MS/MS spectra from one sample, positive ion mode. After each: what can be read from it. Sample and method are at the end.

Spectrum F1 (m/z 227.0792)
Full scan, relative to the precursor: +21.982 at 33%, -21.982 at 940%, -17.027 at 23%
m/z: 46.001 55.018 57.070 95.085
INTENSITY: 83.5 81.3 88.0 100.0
annotation: - [C3H3O+ (C8H9N2NaO lost)] [C4H9+ (C7H3N2NaO2 lost)] [C7H11+ (C4HN2NaO2 lost)]
Result: [M+Na]+ of C11H12N2O2; a weak lead is Tryptophan, NC(Cc1c[nH]c2ccccc12)C(=O)O or something close to it. This scan alone may not settle the call. Estimated probability 0.52. Elutes at 6.6 min. Collision energy 35.
Candidates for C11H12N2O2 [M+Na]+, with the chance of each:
  27% Tryptophan, NC(Cc1c[nH]c2ccccc12)C(=O)O
  73% other

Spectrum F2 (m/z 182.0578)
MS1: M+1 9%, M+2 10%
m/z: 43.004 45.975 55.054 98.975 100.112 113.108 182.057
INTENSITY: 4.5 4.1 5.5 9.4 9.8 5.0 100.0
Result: Composition C7H13KNO2+; not identified further. Another ion of the same compound would help confirm this. Elutes at 6.6 min. Collision energy 35.

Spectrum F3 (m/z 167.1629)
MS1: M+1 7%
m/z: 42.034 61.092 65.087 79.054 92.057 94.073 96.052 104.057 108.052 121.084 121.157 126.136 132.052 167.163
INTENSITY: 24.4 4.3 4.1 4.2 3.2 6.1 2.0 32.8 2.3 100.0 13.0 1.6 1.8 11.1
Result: Precursor loses CH2O2 to 121.157. No formula scored well. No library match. Elutes at 6.6 min. Collision energy 35.

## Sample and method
Species: Homo sapiens
Acquired on: Thermo Orbitrap Fusion Lumos Tribrid
Sample: clinical group: leukemia, long-term responder to CD19 CAR T therapy; treatment: CD19 CAR T cell therapy; time: day 28 after CAR T infusion; material: bone marrow serum; method: HILIC positive; sample source: Bone marrow serum
Data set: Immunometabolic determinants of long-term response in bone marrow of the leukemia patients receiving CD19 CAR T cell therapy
